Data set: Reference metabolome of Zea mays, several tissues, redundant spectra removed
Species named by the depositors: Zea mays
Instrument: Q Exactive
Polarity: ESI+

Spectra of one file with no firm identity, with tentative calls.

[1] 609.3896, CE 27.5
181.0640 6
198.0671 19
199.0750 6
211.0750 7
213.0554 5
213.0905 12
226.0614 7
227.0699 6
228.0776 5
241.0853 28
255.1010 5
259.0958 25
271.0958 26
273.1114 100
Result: Ion C36H53N2O6+, likely [M+H]+ of C36H52N2O6; structure open. Likely class: Benzene and substituted derivatives. Estimated probability 0.89.
Assigned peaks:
- 273.1114 C16H17O4+
- 271.0958 C16H15O4+
- 259.0958 C15H15O4+
- 255.1010 C16H15O3+
- 241.0853 C15H13O3+
- 227.0699 C14H11O3+
- 213.0905 C14H13O2+
- 211.0750 C14H11O2+
- 199.0750 C13H11O2+
- 198.0671 C13H10O2+•
- 181.0640 C13H9O+
Structure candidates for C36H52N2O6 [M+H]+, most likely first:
- COc1cc(CNC(=O)CCCCC=CC(C)C)cc(-c2cc(CNC(=O)CCCCC=CC(C)C)cc(OC)c2O)c1O (30%)
- COc1c(O)ccc(CNC(=O)CCCCC=CC(C)C)c1-c1c(CNC(=O)CCCCC=CC(C)C)ccc(O)c1OC (6%)
- COc1cc(CNC(=O)CCCCC=CC(C)C)cc(-c2c(CNC(=O)CCCCC=CC(C)C)ccc(O)c2OC)c1O (4%)
- none of these (60%)

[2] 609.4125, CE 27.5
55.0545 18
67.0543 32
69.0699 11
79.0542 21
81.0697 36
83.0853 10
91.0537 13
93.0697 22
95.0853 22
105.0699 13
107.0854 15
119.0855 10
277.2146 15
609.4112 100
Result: Tentative composition C36H58NaO6+. Estimated probability 0.58.
Assigned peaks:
- 609.4112 C36H58NaO6+ precursor
- 119.0855 C9H11+
- 107.0854 C8H11+
- 105.0699 C8H9+
- 95.0853 C7H11+
- 93.0697 C7H9+
- 91.0537 C7H7+
- 83.0853 C6H11+
- 81.0697 C6H9+
- 79.0542 C6H7+
- 69.0699 C5H9+
- 67.0543 C5H7+
- 55.0545 C4H7+

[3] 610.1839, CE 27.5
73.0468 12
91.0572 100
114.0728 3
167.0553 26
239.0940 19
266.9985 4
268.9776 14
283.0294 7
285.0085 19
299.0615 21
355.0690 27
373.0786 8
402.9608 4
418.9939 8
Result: Likely siloxane background ion. Estimated probability 0.95.

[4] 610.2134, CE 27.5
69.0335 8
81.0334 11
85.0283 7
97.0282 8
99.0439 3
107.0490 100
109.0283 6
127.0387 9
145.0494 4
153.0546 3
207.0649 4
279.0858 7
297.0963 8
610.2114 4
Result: Tentative composition C28H36NO14+. Estimated probability 0.70.
Assigned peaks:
- 610.2114 C28H36NO14+ precursor
- 297.0963 C14H17O7+
- 279.0858 C14H15O6+
- 207.0649 C11H11O4+
- 145.0494 C6H9O4+
- 127.0387 C6H7O3+
- 109.0283 C6H5O2+
- 107.0490 C7H7O+
- 97.0282 C5H5O2+
- 85.0283 C4H5O2+
- 81.0334 C5H5O+
- 69.0335 C4H5O+

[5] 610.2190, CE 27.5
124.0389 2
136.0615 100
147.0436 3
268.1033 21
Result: By mass alone: 136.0615 C5H6N5+. Formula candidates: C22H36N5O15+ (94% of fragment height).

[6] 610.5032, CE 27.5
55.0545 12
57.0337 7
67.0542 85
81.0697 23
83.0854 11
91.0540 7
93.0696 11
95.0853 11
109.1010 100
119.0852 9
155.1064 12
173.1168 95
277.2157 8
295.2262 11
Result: Ion C36H68NO6+, likely [M+NH4]+ of C36H64O6; structure open. Estimated probability 0.74.
Assigned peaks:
- 295.2262 C18H31O3+
- 277.2157 C18H29O2+
- 173.1168 C9H17O3+
- 155.1064 C9H15O2+
- 119.0852 C9H11+
- 109.1010 C8H13+
- 95.0853 C7H11+
- 93.0696 C7H9+
- 91.0540 C7H7+
- 83.0854 C6H11+
- 81.0697 C6H9+
- 67.0542 C5H7+
- 57.0337 C3H5O+
- 55.0545 C4H7+

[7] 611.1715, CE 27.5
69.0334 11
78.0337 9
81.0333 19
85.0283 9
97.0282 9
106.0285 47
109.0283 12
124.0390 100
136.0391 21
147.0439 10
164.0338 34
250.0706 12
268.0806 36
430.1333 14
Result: Formula candidates: C26H31N2O15+ (97% of fragment height). Assuming C26H31N2O15+: fragments: 430.1333 C18H24NO11+, 268.0806 C12H14NO6+, 250.0706 C12H12NO5+, 164.0338 C8H6NO3+, 147.0439 C9H7O2+, 136.0391 C7H6NO2+, 124.0390 C6H6NO2+, 109.0283 C6H5O2+, 106.0285 C6H4NO+, 97.0282 C5H5O2+, 85.0283 C4H5O2+, 81.0333 C5H5O+, 78.0337 C5H4N+, 69.0334 C4H5O+.

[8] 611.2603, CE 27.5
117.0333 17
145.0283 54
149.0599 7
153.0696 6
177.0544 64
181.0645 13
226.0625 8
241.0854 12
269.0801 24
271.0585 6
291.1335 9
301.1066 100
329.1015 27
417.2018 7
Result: Formula candidates: C32H39N2O10+ (97% of fragment height). If right, neutral C32H38N2O10, [M+H]+. Assuming C32H39N2O10+: fragment formulas: 417.2018 C22H29N2O6+, 329.1015 C18H17O6+, 301.1066 C17H17O5+, 291.1335 C15H19N2O4+, 269.0801 C16H13O4+, 241.0854 C15H13O3+, 181.0645 C13H9O+, 177.0544 C10H9O3+, 153.0696 C12H9+, 149.0599 C9H9O2+, 145.0283 C9H5O2+, 117.0333 C8H5O+.

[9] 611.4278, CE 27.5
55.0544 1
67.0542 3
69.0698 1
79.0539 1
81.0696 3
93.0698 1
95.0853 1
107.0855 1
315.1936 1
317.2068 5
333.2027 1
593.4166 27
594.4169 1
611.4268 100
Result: Ion C36H60NaO6+, likely [M+Na]+ of C36H60O6; structure open. Estimated probability 0.86.
Assigned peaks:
- 611.4268 C36H60NaO6+ precursor
- 593.4166 C36H58NaO5+ (H2O lost)
- 333.2027 C18H30NaO4+
- 315.1936 C18H28NaO3+
- 95.0853 C7H11+
- 93.0698 C7H9+
- 81.0696 C6H9+
- 67.0542 C5H7+

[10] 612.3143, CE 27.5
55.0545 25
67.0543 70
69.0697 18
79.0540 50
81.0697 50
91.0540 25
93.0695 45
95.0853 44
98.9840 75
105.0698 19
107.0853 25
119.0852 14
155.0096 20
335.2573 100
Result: Likely the lipid LPI 18:3 (C27H47O12P, [M+NH4]+). Estimated probability 0.77.
Assigned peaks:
- 335.2573 C21H35O3+
- 155.0096 C3H8O5P+
- 119.0852 C9H11+
- 107.0853 C8H11+
- 105.0698 C8H9+
- 98.9840 H4O4P+
- 95.0853 C7H11+
- 93.0695 C7H9+
- 91.0540 C7H7+
- 81.0697 C6H9+
- 79.0540 C6H7+
- 69.0697 C5H9+
- 67.0543 C5H7+
- 55.0545 C4H7+

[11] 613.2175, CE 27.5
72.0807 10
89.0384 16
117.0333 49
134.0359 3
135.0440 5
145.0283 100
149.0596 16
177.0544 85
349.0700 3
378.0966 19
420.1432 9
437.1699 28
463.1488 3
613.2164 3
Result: Tentative composition C34H33N2O9+. Estimated probability 0.63.
Assigned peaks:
- 613.2164 C34H33N2O9+ precursor
- 437.1699 C24H25N2O6+
- 420.1432 C24H22NO6+
- 378.0966 C21H16NO6+
- 177.0544 C10H9O3+
- 149.0596 C9H9O2+
- 145.0283 C9H5O2+
- 135.0440 C8H7O2+
- 117.0333 C8H5O+
- 89.0384 C7H5+
- 72.0807 C4H10N+

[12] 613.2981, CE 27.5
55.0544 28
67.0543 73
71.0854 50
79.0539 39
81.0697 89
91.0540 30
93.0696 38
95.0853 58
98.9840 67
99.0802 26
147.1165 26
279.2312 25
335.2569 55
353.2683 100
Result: By mass alone: 147.1165 C11H15+, 99.0802 C6H11O+, 95.0853 C7H11+, 93.0696 C7H9+, 91.0540 C7H7+, 81.0697 C6H9+, 79.0539 C6H7+, 71.0854 C5H11+, 67.0543 C5H7+, 55.0544 C4H7+. Formula candidates: C27H50O13P+ (100% of fragment height); C32H46NaO10+ (100% of fragment height).

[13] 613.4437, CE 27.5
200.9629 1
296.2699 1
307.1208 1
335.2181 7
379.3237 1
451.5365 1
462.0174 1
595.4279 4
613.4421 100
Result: Tentative composition C36H62NaO6+.

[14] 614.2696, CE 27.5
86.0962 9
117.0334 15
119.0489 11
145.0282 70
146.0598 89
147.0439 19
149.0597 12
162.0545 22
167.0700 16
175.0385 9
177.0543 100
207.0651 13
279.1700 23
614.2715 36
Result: By mass alone: 86.0962 C5H12N+.

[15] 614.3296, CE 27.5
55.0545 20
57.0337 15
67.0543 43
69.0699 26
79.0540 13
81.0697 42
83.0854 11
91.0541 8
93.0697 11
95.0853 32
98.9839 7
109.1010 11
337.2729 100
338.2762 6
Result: A weak lead: LPI 18:2, C27H49O12P, [M+NH4]+. Estimated probability 0.56.
Assigned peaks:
- 337.2729 C21H37O3+
- 109.1010 C8H13+
- 98.9839 H4O4P+
- 95.0853 C7H11+
- 93.0697 C7H9+
- 91.0541 C7H7+
- 83.0854 C6H11+
- 81.0697 C6H9+
- 79.0540 C6H7+
- 69.0699 C5H9+
- 67.0543 C5H7+
- 57.0337 C3H5O+
- 55.0545 C4H7+

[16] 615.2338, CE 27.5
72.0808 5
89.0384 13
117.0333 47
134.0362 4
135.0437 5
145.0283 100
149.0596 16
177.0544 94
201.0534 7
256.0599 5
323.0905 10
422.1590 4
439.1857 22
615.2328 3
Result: Ion C34H35N2O9+, likely [M+H]+ of C34H34N2O9; structure open. Estimated probability 0.70.
Assigned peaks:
- 615.2328 C34H35N2O9+ precursor
- 439.1857 C24H27N2O6+
- 323.0905 C19H15O5+
- 256.0599 C14H10NO4+
- 201.0534 C12H9O3+
- 177.0544 C10H9O3+
- 149.0596 C9H9O2+
- 145.0283 C9H5O2+
- 135.0437 C8H7O2+
- 117.0333 C8H5O+
- 89.0384 C7H5+
- 72.0808 C4H10N+

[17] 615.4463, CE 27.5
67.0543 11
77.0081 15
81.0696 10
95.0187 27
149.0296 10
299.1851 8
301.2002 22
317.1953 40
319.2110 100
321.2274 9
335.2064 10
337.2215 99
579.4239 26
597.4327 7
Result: Tentative composition C34H63O9+. Estimated probability 0.63.
Assigned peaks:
- 579.4239 C34H59O7+ (2 H2O lost)
- 337.2215 C16H33O7+
- 335.2064 C16H31O7+
- 321.2274 C16H33O6+
- 319.2110 C16H31O6+
- 317.1953 C16H29O6+
- 301.2002 C16H29O5+
- 299.1851 C16H27O5+
- 81.0696 C6H9+
- 67.0543 C5H7+

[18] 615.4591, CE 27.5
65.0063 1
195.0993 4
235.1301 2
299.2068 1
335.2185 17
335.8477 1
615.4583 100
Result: Tentative composition C36H64NaO6+. Estimated probability 0.74.
Assigned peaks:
- 615.4583 C36H64NaO6+ precursor
- 335.2185 C18H32NaO4+
- 235.1301 C12H20NaO3+
- 195.0993 C9H16NaO3+

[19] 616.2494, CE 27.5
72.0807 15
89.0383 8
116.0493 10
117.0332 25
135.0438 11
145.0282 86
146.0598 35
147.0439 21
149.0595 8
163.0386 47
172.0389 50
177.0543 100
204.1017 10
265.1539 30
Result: Tentative composition C30H38N3O11+. Estimated probability 0.57.
Assigned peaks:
- 265.1539 C14H21N2O3+
- 204.1017 C12H14NO2+
- 177.0543 C10H9O3+
- 172.0389 C10H6NO2+
- 163.0386 C9H7O3+
- 149.0595 C9H9O2+
- 147.0439 C9H7O2+
- 146.0598 C9H8NO+
- 145.0282 C9H5O2+
- 135.0438 C8H7O2+
- 117.0332 C8H5O+
- 116.0493 C8H6N+
- 89.0383 C7H5+
- 72.0807 C4H10N+

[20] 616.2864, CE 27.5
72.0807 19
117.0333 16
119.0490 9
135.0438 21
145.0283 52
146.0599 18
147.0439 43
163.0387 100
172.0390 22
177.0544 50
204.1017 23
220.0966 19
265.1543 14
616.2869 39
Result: Ion C31H42N3O10+, likely [M+H]+ of C31H41N3O10; structure open. Estimated probability 0.78.
Assigned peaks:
- 616.2869 C31H42N3O10+ precursor
- 265.1543 C14H21N2O3+
- 220.0966 C12H14NO3+
- 204.1017 C12H14NO2+
- 177.0544 C10H9O3+
- 172.0390 C10H6NO2+
- 163.0387 C9H7O3+
- 147.0439 C9H7O2+
- 146.0599 C9H8NO+
- 145.0283 C9H5O2+
- 135.0438 C8H7O2+
- 119.0490 C8H7O+
- 117.0333 C8H5O+
- 72.0807 C4H10N+

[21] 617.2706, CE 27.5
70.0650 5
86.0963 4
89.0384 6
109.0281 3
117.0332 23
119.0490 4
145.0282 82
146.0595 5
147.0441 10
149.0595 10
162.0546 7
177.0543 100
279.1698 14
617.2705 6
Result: By mass alone: 89.0384 C7H5+. Formula candidates: C31H41N2O11+ (100% of fragment height).

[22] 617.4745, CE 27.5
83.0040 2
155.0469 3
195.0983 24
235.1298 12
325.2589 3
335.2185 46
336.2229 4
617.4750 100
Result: Ion C36H66NaO6+, likely [M+Na]+ of C36H66O6; structure open. Likely class: Fatty Acyls. Estimated probability 0.87.
Assigned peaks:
- 617.4750 C36H66NaO6+ precursor
- 335.2185 C18H32NaO4+
- 235.1298 C12H20NaO3+
- 195.0983 C9H16NaO3+

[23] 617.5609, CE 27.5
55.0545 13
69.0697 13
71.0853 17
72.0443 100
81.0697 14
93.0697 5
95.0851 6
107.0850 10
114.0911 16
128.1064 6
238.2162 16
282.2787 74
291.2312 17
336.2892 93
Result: Formula candidates: C39H73N2O3+ (97% of fragment height). Assuming C39H73N2O3+: peaks explained: 336.2892 C21H38NO2+, 291.2312 C19H31O2+, 282.2787 C18H36NO+, 238.2162 C15H28NO+, 128.1064 C7H14NO+, 114.0911 C6H12NO+, 107.0850 C8H11+, 95.0851 C7H11+, 93.0697 C7H9+, 81.0697 C6H9+, 72.0443 C3H6NO+, 71.0853 C5H11+, 69.0697 C5H9+, 55.0545 C4H7+.

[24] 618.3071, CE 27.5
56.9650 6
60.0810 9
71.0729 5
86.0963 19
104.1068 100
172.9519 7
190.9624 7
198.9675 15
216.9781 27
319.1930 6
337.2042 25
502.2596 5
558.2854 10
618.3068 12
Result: Precursor loses C2H4O2 to 558.2854. By mass alone: 104.1068 C5H14NO+, 86.0963 C5H12N+, 60.0810 C3H10N+.

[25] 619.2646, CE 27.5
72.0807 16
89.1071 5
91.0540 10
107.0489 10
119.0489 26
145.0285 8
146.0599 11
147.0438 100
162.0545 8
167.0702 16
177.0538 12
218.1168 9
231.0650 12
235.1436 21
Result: By mass alone: 167.0702 C9H11O3+, 107.0489 C7H7O+, 91.0540 C7H7+, 89.1071 C4H13N2+, 72.0807 C4H10N+. Formula candidates: C34H39N2O9+ (100% of fragment height).

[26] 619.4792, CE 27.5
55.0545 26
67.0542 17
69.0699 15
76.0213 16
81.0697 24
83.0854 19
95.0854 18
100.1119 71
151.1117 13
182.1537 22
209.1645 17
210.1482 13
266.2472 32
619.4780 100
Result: Formula candidates: C35H63N4O5+ (95% of fragment height). If right, neutral C35H62N4O5, [M+H]+. Assuming C35H63N4O5+: main product ions: 266.2472 C17H32NO+, 210.1482 C12H20NO2+, 209.1645 C12H21N2O+, 182.1537 C11H20NO+, 151.1117 C10H15O+, 100.1119 C6H14N+, 95.0854 C7H11+, 83.0854 C6H11+, 81.0697 C6H9+, 69.0699 C5H9+, 67.0542 C5H7+, 55.0545 C4H7+.

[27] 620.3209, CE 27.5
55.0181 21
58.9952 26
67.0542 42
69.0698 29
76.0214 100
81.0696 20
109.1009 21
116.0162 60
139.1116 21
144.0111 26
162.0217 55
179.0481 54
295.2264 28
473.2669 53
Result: By mass alone: 139.1116 C9H15O+, 109.1009 C8H13+, 81.0696 C6H9+, 69.0698 C5H9+, 67.0542 C5H7+, 55.0181 C3H3O+. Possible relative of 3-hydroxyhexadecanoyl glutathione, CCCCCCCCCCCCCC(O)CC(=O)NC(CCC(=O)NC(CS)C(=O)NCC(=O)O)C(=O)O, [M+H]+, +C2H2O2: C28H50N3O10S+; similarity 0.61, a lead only.

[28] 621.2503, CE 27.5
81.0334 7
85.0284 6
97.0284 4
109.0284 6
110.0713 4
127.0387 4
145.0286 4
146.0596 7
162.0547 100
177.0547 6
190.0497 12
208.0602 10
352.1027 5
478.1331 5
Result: By mass alone: 109.0284 C6H5O2+, 85.0284 C4H5O2+, 81.0334 C5H5O+.

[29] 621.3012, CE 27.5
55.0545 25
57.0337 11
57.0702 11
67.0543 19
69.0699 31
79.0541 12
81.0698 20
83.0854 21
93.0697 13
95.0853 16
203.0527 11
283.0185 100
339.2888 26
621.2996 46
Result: Ion C27H51NaO12P+, likely [M+Na]+ of C27H51O12P; structure open. Likely class: Glycerophospholipids. Estimated probability 0.97.
Assigned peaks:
- 621.2996 C27H51NaO12P+ precursor
- 339.2888 C21H39O3+
- 283.0185 C6H13NaO9P+
- 203.0527 C6H12NaO6+
- 95.0853 C7H11+
- 93.0697 C7H9+
- 83.0854 C6H11+
- 81.0698 C6H9+
- 79.0541 C6H7+
- 69.0699 C5H9+
- 67.0543 C5H7+
- 57.0702 C4H9+
- 57.0337 C3H5O+
- 55.0545 C4H7+
